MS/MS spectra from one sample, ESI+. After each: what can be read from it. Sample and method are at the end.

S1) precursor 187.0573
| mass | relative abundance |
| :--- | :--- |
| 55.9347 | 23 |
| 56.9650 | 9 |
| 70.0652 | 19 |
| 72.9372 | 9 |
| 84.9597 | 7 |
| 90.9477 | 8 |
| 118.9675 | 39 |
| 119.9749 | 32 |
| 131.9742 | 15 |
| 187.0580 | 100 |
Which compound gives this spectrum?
Formula: undetermined. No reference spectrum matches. Observed at 52 s. Energy setting: 40.

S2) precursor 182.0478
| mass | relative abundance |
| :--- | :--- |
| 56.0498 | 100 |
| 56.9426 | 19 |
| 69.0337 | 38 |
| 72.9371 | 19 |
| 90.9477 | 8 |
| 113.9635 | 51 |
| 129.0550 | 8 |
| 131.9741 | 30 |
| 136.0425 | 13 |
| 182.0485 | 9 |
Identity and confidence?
Tentatively methionine sulfone, CS(=O)(=O)CCC(N)C(=O)O (C5H11NO4S, [M+H]+). The spectrum may be mixed. Observed at 52 s. Energy setting: 40.
Assigned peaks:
  56.0498 = C3H6N+ loss of C2H6O4S
  69.0337 = C4H5O+ loss of CH7NO3S
  136.0425 = C4H10NO2S+ loss of CH2O2
  182.0485 = C5H12NO4S+ precursor
Possible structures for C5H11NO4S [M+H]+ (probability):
  0.65 methionine sulfone, CS(=O)(=O)CCC(N)C(=O)O
  0.35 not listed

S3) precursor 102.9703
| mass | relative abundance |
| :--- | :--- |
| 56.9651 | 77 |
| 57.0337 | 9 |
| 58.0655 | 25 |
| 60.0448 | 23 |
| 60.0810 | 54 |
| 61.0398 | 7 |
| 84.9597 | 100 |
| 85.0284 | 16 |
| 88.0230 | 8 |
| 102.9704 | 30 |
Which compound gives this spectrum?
Losses from the precursor: H2O to 84.9597, CH2O2 to 56.9651. Formula: undetermined. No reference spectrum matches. Observed at 53 s. Energy setting: 40.

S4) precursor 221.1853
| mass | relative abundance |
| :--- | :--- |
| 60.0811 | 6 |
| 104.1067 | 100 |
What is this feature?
Formula candidates: C10H25N2O3+ (83% of fragment height). Under C10H25N2O3+: assigned ions: 104.1067 C5H14NO+, 60.0811 C3H10N+. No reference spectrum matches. Observed at 53 s. Energy setting: 40.

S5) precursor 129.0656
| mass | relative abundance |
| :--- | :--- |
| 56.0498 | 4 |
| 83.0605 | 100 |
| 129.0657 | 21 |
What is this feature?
Likely formula C5H8N2O2 ([M+H]+, ion C5H9N2O2+). Observed at 53 s. Energy setting: 40.
Assigned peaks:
  56.0498 = C3H6N+ loss of C2H3NO2
  83.0605 = C4H7N2+ loss of CH2O2
  129.0657 = C5H9N2O2+ precursor

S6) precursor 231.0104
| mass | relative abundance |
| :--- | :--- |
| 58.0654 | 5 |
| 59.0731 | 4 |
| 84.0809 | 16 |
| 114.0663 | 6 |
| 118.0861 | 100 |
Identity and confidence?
Formula: undetermined. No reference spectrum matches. The spectrum may be mixed. Observed at 55 s. Energy setting: 40.

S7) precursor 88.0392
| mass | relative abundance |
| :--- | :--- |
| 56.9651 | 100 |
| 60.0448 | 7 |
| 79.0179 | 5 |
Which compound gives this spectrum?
Ion formula probably C3H6NO2+. Much of the strong signal is not assigned to this ion. The spectrum may be mixed. Observed at 55 s. Energy setting: 40.

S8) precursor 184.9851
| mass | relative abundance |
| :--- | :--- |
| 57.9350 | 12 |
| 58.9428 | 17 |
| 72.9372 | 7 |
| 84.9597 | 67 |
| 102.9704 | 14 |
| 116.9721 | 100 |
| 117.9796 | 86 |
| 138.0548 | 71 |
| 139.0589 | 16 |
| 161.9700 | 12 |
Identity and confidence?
Reads as inorganic or metal-containing ion. Observed at 55 s. Energy setting: 40.

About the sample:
Source: Canis lupus familiaris
Acquired on: Thermo Q Exactive Orbitrap
Material: serum
Run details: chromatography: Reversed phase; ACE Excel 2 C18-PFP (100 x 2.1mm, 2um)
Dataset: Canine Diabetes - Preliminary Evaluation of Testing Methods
